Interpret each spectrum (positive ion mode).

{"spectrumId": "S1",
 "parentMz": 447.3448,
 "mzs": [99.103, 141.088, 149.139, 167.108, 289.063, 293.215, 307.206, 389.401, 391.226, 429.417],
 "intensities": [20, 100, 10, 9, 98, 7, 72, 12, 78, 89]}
Ion formula probably C28H47O4+. Some main peaks are unassigned, so the spectrum may be mixed. RT = 42.2 min

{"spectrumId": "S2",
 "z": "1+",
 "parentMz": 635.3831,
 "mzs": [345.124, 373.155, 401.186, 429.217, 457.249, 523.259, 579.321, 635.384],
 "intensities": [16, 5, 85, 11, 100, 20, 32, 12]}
Losses from the precursor: C4H8 to 579.321. Candidate ion formulas, none certain: C39H56O5P+, score 0.47; C29H55N4O11+, score 0.08. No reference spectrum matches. RT = 42.2 min

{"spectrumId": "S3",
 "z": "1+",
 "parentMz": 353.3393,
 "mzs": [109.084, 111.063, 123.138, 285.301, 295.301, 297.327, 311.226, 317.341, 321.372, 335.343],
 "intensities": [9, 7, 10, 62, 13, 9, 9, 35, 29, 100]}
Ion formula C23H45O2+; adduct and structure open. This scan alone may not settle the call. RT = 42.6 min

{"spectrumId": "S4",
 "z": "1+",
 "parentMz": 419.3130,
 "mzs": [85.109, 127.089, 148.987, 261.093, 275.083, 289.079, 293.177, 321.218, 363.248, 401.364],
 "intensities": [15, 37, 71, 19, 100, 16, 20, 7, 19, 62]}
Ion formula C26H43O4+; adduct and structure open. This scan alone may not settle the call. RT = 42.7 min

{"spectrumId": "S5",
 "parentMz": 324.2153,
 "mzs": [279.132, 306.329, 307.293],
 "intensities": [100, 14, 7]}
Ion formula probably C18H30NO4+. Some main peaks are unassigned, so the spectrum may be mixed. RT = 43.4 min

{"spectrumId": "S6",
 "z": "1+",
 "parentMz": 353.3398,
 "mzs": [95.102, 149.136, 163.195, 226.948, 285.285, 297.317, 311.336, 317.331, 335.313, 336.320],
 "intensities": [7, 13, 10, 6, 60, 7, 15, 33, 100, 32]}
Ion formula C23H45O2+; adduct and structure open. This scan alone may not settle the call. RT = 43.8 min

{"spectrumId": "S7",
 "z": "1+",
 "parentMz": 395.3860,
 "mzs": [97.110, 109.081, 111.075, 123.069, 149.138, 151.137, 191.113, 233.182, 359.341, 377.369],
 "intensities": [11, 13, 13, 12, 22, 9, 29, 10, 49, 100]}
Ion formula probably C26H51O2+. Some main peaks are unassigned, so the spectrum may be mixed. RT = 43.8 min

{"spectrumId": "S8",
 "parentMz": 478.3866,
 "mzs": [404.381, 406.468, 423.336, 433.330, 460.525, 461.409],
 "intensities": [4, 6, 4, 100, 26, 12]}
Ion formula C29H52NO4+; adduct and structure open. This scan alone may not settle the call. RT = 44.1 min.
Peak formulas, by exact mass: 433.330: C27H45O4+ (C2H7N lost)

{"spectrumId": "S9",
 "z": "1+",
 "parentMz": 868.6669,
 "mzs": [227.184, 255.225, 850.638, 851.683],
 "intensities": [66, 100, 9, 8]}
Ion formula C46H94NO13+; adduct and structure open. This scan alone may not settle the call. Some main peaks are unassigned, so the spectrum may be mixed. RT = 44.5 min

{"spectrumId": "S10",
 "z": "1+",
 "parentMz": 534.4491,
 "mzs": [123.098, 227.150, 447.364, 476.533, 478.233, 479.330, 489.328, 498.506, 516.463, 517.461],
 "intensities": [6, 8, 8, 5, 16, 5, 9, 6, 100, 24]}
Ion formula probably C33H60NO4+. This scan alone may not settle the call. RT = 44.7 min

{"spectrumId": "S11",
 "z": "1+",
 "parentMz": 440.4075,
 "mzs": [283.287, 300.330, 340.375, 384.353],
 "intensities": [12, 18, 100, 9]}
Ion formula C27H54NO3+; adduct and structure open. This scan alone may not settle the call. RT = 44.9 min

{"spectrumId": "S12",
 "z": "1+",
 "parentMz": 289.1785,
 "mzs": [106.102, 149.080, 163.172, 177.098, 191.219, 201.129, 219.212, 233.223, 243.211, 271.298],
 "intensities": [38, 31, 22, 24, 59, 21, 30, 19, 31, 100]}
Ion formula probably C18H25O3+. This scan alone may not settle the call. Some main peaks are unassigned, so the spectrum may be mixed. RT = 45.1 min

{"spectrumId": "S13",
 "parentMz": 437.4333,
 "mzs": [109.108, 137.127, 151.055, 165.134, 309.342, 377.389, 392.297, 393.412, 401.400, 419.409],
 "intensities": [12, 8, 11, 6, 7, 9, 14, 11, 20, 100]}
Ion formula C29H57O2+; adduct and structure open. This scan alone may not settle the call. Some main peaks are unassigned, so the spectrum may be mixed. RT = 45.4 min

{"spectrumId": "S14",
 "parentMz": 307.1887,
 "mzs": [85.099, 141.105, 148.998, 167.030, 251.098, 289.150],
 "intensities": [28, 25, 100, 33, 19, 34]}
Ion formula C18H27O4+; adduct and structure open. This scan alone may not settle the call. Some main peaks are unassigned, so the spectrum may be mixed. RT = 45.4 min

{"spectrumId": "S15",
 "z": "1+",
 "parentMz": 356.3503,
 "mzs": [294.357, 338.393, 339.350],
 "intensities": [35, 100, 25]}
Ion formula C22H46NO2+; adduct and structure open. This scan alone may not settle the call. Some main peaks are unassigned, so the spectrum may be mixed. RT = 45.5 min

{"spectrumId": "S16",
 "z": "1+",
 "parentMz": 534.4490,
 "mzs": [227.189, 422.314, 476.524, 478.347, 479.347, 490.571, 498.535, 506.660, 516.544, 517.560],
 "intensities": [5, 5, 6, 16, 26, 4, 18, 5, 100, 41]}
Ion formula probably C33H60NO4+. This scan alone may not settle the call. Some main peaks are unassigned, so the spectrum may be mixed. RT = 45.7 min

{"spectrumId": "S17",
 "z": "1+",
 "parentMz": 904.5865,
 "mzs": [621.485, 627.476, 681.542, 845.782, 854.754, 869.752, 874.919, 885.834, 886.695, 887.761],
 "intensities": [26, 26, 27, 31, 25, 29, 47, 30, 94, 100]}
Ion formula probably C47H87NO13P+. RT = 46.1 min

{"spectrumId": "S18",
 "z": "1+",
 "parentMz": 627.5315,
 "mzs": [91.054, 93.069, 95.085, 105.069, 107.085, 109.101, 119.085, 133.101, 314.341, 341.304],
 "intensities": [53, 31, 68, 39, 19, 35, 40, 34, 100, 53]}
Ion formula probably C41H71O4+. RT = 46.1 min.
Peak formulas, by exact mass: 341.304: C21H41O3+; 133.101: C10H13+; 119.085: C9H11+; 109.101: C8H13+; 107.085: C8H11+; 105.069: C8H9+; 95.085: C7H11+; 93.069: C7H9+; 91.054: C7H7+

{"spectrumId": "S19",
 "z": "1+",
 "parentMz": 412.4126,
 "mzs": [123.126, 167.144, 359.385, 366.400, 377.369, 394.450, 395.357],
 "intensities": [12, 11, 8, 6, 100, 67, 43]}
Ion formula probably C26H54NO2+. Some main peaks are unassigned, so the spectrum may be mixed. RT = 46.6 min

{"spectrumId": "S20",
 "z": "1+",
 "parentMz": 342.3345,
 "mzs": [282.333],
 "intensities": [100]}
Ion formula C21H44NO2+; adduct and structure open. This scan alone may not settle the call. RT = 46.9 min

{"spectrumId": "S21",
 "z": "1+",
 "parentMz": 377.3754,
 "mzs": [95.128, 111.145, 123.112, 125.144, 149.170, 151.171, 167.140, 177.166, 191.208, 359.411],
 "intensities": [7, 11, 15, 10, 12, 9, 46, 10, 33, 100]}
Ion formula probably C26H49O+. This scan alone may not settle the call. Some main peaks are unassigned, so the spectrum may be mixed. RT = 46.9 min

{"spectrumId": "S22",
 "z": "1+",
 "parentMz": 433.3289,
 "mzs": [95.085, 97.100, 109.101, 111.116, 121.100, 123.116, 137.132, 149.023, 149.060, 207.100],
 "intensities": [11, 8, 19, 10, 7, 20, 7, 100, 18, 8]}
Likely formula C27H44O4 ([M+H]+, ion C27H45O4+). Class: Benzene and substituted derivatives. RT = 47.2 min.
Peak formulas, by exact mass: 207.100: C12H15O3+; 149.060: C9H9O2+; 149.023: C8H5O3+; 137.132: C10H17+; 123.116: C9H15+; 121.100: C9H13+; 111.116: C8H15+; 109.101: C8H13+; 97.100: C7H13+; 95.085: C7H11+

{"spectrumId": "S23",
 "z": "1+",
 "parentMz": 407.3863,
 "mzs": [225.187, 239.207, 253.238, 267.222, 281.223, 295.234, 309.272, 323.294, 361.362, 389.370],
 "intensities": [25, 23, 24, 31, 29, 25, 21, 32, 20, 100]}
Ion formula probably C27H51O2+. Some main peaks are unassigned, so the spectrum may be mixed. RT = 47.6 min

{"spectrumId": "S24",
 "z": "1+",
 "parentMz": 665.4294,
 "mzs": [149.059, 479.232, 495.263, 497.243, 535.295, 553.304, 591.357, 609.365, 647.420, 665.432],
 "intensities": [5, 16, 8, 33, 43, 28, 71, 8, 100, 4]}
Losses from the precursor: H2O to 647.420. Candidate ion formulas, none certain: C43H57N2O4+, score 0.24. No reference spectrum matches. RT = 48.0 min

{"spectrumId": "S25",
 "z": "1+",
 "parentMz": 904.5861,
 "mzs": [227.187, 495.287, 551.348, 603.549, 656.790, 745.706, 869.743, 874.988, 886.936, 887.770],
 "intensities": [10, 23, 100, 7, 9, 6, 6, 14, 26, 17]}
Tentatively the lipid PI 38:4 (C47H83O13P, [M+NH4]+). RT = 48.1 min.
Peak formulas, by exact mass: 551.348: C31H52O6P+

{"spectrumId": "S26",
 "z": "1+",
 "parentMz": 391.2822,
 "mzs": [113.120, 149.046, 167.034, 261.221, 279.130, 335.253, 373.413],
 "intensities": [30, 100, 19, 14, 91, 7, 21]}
Ion formula probably C24H39O4+. Some main peaks are unassigned, so the spectrum may be mixed. RT = 48.5 min

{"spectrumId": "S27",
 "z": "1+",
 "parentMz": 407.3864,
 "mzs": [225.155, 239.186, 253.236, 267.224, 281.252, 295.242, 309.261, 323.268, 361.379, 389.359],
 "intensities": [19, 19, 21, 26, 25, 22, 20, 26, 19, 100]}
Ion formula C27H51O2+; adduct and structure open. This scan alone may not settle the call. Some main peaks are unassigned, so the spectrum may be mixed. RT = 48.6 min

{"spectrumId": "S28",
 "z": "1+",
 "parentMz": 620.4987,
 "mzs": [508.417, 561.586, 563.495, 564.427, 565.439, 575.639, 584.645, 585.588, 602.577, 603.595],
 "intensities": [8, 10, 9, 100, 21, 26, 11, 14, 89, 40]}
Ion formula C34H71NO6P+; adduct and structure open. This scan alone may not settle the call. RT = 48.8 min

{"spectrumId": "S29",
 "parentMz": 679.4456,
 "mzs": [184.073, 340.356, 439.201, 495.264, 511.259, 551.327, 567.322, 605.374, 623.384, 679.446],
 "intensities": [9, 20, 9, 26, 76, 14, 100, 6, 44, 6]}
Losses from the precursor: C4H8 to 623.384. Candidate ion formulas, none certain: C32H63N4O11+, score 0.10. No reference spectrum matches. RT = 48.8 min

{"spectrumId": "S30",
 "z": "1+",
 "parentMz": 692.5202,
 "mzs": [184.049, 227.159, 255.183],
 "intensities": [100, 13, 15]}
Likely formula C37H74NO8P ([M+H]+, ion C37H75NO8P+). Class: Glycerophospholipids. This scan alone may not settle the call. RT = 49.2 min

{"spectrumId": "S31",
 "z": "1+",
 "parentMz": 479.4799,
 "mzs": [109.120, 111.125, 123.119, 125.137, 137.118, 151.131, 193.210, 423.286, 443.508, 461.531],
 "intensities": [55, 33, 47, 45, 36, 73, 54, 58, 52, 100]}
Ion formula probably C32H63O2+. This scan alone may not settle the call. Some main peaks are unassigned, so the spectrum may be mixed. RT = 49.7 min

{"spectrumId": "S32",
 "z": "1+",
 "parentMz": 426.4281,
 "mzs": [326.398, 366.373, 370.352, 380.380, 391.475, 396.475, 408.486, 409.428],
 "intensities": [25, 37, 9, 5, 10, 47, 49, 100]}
Ion formula probably C27H56NO2+. RT = 49.7 min

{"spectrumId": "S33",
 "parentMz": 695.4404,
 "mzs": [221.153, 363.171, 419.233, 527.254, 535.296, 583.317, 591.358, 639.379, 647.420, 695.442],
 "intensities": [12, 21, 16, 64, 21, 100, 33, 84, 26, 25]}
Losses from the precursor: C4H8 to 639.379. Candidate ion formulas, none certain: C42H64O6P+, score 0.26. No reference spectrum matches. RT = 49.8 min

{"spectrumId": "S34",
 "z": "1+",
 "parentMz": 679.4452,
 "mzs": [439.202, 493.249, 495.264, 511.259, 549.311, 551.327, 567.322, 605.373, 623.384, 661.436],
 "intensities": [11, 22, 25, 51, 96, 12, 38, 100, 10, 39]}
Losses from the precursor: H2O to 661.436. Candidate ion formulas, none certain: C42H64O5P+, score 0.44; C32H63N4O11+, score 0.16. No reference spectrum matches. RT = 49.8 min

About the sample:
Species: Homo sapiens
Mass spectrometer: LTQ Orbitrap Velos
Run details: extract: MPLEx chloroform phase (lipids); method: lipidomics, positive mode, HSS T3 column, LTQ Orbitrap Velos; time: 48 h; material: primary human microvascular endothelial cells; treatment: mock infection
Project: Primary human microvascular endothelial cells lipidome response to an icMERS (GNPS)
